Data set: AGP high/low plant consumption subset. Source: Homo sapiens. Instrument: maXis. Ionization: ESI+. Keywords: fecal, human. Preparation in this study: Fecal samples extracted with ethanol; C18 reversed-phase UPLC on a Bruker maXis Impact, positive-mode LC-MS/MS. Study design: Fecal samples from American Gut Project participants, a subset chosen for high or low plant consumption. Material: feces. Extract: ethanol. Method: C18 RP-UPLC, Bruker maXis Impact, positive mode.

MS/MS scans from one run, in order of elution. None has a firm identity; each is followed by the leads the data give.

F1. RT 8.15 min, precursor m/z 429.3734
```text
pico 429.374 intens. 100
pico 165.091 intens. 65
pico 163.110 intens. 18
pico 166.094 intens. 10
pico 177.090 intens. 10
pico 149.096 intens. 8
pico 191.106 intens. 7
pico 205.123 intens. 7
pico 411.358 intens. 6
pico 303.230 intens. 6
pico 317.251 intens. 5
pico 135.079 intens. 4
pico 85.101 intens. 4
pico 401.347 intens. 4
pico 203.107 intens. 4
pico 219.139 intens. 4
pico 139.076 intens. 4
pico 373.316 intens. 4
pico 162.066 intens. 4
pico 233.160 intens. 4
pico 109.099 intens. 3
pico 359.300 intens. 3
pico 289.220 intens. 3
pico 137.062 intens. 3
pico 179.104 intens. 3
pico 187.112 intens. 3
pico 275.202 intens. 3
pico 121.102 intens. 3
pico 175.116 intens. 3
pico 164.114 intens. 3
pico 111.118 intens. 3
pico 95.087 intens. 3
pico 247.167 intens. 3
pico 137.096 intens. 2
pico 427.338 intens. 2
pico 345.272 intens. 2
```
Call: Ion formula C29H49O2+; adduct and structure open. This scan alone may not settle the call.
Fragment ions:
  85.101 = C6H13+
  111.118 = C8H15+
  121.102 = C9H13+
  139.076 = C8H11O2+
  149.096 = C10H13O+
  165.091 = C10H13O2+
  177.090 = C11H13O2+
  187.112 = C13H15O+
  191.106 = C12H15O2+
  203.107 = C13H15O2+
  303.230 = C20H31O2+
  429.374 = precursor

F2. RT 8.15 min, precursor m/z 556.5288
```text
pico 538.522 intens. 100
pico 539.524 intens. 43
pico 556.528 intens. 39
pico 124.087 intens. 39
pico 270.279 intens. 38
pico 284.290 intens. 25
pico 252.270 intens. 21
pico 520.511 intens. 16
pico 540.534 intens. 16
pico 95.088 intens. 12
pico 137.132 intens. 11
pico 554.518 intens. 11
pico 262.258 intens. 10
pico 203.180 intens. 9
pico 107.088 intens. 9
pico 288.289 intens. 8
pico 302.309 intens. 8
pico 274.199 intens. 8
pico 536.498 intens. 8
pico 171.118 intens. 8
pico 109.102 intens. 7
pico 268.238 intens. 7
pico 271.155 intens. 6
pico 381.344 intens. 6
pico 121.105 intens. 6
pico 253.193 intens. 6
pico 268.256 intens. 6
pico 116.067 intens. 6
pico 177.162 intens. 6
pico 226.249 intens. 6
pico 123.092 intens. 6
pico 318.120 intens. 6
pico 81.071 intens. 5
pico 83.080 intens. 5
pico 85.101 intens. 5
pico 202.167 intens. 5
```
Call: Ion formula C34H70NO4+; adduct and structure open.

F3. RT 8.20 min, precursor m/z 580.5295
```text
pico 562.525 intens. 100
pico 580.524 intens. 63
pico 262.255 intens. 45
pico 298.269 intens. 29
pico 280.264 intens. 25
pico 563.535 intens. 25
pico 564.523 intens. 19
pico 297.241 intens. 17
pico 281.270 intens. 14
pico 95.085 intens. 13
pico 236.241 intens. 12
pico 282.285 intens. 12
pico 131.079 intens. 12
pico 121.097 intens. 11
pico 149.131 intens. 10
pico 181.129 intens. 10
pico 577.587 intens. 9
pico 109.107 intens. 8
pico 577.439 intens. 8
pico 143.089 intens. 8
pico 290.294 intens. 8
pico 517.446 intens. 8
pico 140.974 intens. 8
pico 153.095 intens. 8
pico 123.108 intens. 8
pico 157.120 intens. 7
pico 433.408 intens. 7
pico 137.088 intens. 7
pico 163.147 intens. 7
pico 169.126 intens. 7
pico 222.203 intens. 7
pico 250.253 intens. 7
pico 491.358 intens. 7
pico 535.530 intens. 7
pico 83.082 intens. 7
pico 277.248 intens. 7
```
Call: Low-mass fragments fit 163.147 C12H19+, 95.085 C7H11+.

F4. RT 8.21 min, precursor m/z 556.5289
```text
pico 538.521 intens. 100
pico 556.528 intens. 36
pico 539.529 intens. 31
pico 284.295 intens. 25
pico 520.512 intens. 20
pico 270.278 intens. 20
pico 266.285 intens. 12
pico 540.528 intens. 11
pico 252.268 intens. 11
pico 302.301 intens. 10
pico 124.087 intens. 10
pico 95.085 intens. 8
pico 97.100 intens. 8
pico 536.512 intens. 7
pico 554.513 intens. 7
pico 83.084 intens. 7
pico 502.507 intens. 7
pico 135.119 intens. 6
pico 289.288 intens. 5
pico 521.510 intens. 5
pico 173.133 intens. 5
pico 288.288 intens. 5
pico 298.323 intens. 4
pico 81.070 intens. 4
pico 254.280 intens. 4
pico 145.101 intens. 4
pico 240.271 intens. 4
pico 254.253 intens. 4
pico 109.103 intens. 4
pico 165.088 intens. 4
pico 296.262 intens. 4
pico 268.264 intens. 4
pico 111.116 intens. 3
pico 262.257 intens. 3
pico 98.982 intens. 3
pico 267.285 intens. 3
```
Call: Tentatively the lipid Cer 34:0;O3 (C34H69NO4, [M+H]+). This scan alone may not settle the call.
Fragment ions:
  81.070 = C6H9+
  95.085 = C7H11+
  173.133 = C13H17+
  252.268 = C17H34N+
  270.278 = C17H36NO+
  284.295 = C18H38NO+
  288.288 = C17H38NO2+
  289.288 = C21H37+
  538.521 = C34H68NO3+ (H2O lost)
  556.528 = precursor

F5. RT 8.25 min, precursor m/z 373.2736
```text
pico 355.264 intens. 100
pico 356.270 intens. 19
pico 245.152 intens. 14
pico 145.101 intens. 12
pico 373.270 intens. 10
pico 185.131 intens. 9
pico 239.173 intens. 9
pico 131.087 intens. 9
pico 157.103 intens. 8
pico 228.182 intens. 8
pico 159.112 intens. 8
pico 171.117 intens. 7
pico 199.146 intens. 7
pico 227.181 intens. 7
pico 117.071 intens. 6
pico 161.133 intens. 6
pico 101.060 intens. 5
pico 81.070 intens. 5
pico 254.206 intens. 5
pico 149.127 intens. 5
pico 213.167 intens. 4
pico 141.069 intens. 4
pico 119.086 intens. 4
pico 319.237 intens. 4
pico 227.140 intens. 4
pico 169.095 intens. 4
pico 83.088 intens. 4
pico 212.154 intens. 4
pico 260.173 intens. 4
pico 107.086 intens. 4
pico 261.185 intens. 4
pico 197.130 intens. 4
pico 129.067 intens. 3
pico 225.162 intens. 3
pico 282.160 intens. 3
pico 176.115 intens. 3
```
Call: Ion formula C24H37O3+; adduct and structure open.

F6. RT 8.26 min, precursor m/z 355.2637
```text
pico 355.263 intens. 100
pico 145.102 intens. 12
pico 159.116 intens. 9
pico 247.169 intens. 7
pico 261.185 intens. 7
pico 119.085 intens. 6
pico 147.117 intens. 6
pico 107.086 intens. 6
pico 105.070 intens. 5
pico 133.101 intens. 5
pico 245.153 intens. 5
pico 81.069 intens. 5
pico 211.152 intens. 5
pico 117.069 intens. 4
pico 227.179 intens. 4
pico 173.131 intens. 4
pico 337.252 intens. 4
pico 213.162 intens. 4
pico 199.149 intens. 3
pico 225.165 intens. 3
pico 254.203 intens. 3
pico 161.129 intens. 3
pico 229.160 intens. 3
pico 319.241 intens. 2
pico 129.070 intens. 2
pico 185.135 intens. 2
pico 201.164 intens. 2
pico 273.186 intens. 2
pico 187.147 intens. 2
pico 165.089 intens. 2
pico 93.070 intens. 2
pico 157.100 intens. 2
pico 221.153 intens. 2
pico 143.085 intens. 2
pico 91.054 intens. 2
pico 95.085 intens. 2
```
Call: Likely formula C24H38O4 ([M+H-2H2O]+, ion C24H35O2+). Class: Steroids and steroid derivatives.
Possible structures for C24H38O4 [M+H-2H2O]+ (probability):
  CC(CCC(=O)O)C1CCC2C3C(O)CC4CCC=CC4(C)C3CC(O)C12C: 0.14
  Apocholic acid, CC(CCC(=O)O)C1CCC2=C3CCC4CC(O)CCC4(C)C3CC(O)C21C: 0.09
  not listed: 0.77
Fragment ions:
  81.069 = C6H9+
  91.054 = C7H7+
  93.070 = C7H9+
  95.085 = C7H11+
  105.070 = C8H9+
  107.086 = C8H11+
  117.069 = C9H9+
  119.085 = C9H11+
  129.070 = C10H9+
  133.101 = C10H13+
  143.085 = C11H11+
  145.102 = C11H13+
  147.117 = C11H15+
  157.100 = C12H13+
  159.116 = C12H15+
  173.131 = C13H17+
  199.149 = C15H19+
  201.164 = C15H21+
  221.153 = C14H21O2+
  227.179 = C17H23+
  245.153 = C16H21O2+
  247.169 = C16H23O2+
  254.203 = C19H26+•
  261.185 = C17H25O2+ (C7H10 lost)
  319.241 = C24H31+ (2 H2O lost)
  337.252 = C24H33O+ (H2O lost)
  355.263 = precursor

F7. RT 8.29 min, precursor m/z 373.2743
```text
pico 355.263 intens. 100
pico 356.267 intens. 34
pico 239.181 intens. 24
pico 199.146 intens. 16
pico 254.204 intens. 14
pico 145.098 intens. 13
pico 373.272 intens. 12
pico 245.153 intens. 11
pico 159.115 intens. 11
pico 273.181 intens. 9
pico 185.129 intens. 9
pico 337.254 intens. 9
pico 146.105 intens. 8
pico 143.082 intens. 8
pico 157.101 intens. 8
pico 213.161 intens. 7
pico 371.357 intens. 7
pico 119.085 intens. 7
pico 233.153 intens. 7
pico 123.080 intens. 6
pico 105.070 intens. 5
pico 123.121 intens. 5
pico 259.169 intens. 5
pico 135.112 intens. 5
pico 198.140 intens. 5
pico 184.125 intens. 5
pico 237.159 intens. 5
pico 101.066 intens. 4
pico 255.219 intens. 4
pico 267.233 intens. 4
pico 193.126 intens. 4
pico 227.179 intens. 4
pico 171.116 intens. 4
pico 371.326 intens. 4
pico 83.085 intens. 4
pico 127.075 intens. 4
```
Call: Ion formula C24H37O3+; adduct and structure open.

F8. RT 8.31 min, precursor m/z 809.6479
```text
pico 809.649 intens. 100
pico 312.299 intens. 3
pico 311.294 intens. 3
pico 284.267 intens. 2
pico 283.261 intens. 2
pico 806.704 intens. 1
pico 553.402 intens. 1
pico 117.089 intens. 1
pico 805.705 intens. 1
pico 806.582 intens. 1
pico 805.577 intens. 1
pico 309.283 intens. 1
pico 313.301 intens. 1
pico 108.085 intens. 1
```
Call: Tentative composition C46H90NaO9+. This ion alone may not settle the call.

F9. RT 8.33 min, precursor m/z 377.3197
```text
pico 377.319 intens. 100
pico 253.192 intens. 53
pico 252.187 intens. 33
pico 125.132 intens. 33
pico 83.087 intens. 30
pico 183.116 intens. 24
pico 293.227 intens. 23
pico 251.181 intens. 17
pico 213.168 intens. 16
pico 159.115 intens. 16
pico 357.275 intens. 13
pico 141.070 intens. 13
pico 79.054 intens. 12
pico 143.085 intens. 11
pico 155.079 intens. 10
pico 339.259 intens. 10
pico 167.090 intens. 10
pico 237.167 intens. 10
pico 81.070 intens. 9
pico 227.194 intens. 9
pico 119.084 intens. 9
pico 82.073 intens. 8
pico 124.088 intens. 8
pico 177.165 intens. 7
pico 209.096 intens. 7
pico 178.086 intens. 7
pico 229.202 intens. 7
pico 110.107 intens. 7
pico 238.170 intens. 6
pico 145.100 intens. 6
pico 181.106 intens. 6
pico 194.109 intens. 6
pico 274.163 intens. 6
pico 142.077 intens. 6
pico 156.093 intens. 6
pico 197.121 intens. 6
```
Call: Tentative composition C28H41+. This scan alone may not settle the call.

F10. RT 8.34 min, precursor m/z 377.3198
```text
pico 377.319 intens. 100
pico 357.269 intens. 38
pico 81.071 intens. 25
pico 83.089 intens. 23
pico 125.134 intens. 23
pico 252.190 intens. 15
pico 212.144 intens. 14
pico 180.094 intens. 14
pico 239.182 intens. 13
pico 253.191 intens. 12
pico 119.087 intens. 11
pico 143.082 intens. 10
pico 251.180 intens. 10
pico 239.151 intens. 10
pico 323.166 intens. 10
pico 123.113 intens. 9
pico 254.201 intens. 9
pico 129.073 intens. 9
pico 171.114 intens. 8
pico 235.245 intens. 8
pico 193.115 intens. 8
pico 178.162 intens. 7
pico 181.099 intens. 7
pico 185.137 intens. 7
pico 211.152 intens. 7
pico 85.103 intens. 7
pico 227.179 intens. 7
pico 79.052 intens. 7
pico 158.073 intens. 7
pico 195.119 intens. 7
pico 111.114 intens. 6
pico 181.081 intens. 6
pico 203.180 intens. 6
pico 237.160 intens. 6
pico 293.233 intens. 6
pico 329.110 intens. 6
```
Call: Ion formula C28H41+; adduct and structure open. This scan alone may not settle the call.

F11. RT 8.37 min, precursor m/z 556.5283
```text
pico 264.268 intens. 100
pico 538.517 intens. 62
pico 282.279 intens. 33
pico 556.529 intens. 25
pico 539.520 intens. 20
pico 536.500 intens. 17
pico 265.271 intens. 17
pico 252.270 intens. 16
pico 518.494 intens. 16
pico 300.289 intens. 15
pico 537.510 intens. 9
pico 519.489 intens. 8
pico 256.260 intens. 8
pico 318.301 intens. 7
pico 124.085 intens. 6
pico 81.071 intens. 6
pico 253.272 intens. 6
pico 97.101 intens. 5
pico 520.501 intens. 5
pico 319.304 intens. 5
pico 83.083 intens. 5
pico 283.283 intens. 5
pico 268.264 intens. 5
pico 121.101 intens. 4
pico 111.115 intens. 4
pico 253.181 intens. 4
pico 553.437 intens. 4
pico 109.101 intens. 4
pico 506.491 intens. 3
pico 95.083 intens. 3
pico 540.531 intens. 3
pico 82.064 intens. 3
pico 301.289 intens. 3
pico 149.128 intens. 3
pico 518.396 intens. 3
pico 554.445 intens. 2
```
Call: Tentatively the lipid Cer 34:0;O3 (C34H69NO4, [M+H]+).
Fragment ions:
  97.101 = C7H13+
  121.101 = C9H13+
  264.268 = C18H34N+
  268.264 = C17H34NO+
  282.279 = C18H36NO+
  300.289 = C18H38NO2+
  318.301 = C18H40NO3+
  538.517 = C34H68NO3+ (H2O lost)
  556.529 = precursor

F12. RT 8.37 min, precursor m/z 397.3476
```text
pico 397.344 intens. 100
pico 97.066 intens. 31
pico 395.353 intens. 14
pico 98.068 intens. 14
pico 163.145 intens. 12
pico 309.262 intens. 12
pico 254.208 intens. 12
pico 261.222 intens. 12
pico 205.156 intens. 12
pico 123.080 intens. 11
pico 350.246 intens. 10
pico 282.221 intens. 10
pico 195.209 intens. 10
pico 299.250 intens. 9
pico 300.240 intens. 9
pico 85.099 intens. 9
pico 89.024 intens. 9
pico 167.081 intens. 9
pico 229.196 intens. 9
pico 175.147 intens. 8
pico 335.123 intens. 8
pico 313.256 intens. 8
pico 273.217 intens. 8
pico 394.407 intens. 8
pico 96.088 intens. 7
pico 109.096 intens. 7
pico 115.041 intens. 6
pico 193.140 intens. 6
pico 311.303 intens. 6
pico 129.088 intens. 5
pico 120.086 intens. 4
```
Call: Low-mass fragments fit 167.081 C8H11N2O2+, 123.080 C8H11O+.

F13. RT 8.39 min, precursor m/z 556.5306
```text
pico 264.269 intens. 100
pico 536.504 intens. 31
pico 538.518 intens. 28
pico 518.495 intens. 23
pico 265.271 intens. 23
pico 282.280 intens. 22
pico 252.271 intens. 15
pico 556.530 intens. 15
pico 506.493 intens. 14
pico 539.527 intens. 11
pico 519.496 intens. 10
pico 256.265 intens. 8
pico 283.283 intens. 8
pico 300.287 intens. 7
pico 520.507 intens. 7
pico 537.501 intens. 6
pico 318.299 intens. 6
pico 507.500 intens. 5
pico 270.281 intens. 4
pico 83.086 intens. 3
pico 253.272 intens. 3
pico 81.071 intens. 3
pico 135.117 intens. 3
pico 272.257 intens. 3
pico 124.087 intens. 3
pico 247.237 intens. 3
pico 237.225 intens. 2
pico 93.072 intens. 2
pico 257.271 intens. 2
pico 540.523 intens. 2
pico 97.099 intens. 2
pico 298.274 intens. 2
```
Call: Ion formula C34H70NO4+; adduct and structure open. This scan alone may not settle the call.

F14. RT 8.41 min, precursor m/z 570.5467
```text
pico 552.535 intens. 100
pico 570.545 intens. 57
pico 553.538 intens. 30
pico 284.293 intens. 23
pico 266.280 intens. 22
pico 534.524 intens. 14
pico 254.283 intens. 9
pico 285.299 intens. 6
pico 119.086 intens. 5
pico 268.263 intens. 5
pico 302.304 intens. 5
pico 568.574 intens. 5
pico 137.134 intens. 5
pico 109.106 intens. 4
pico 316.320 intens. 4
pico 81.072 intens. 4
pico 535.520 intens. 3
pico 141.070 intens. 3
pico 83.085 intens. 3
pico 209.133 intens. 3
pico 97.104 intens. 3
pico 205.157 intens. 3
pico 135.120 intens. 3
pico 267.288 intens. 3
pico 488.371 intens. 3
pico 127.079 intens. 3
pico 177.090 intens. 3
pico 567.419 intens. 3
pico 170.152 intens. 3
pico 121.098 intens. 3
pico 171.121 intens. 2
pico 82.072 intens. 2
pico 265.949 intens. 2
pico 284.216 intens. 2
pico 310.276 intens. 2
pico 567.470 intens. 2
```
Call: Tentatively the lipid Cer 35:0;O3 (C35H71NO4, [M+H]+).
Fragment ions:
  119.086 = C9H11+
  254.283 = C17H36N+
  268.263 = C17H34NO+
  284.293 = C18H38NO+
  302.304 = C18H40NO2+
  534.524 = C35H68NO2+ (2 H2O lost)
  552.535 = C35H70NO3+ (H2O lost)
  570.545 = precursor

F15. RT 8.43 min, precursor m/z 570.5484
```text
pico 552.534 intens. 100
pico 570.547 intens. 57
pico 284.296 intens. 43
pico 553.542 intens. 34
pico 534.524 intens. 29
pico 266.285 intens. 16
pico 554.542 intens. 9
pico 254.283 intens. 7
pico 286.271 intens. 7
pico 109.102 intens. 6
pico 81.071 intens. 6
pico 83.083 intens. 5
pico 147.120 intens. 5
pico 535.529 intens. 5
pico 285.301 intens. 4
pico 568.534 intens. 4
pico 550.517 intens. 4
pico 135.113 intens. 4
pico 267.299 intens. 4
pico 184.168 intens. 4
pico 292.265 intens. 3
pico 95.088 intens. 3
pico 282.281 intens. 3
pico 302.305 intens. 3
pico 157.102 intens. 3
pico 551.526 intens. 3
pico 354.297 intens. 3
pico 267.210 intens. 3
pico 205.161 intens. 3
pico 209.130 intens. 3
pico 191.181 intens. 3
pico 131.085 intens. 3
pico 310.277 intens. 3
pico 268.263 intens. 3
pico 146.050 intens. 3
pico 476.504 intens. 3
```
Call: Likely formula C35H71NO4 ([M+H]+, ion C35H72NO4+). Class: Sphingolipids. This scan alone may not settle the call.
Fragment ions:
  109.102 = C8H13+
  254.283 = C17H36N+
  534.524 = C35H68NO2+ (2 H2O lost)
  552.534 = C35H70NO3+ (H2O lost)
  570.547 = precursor
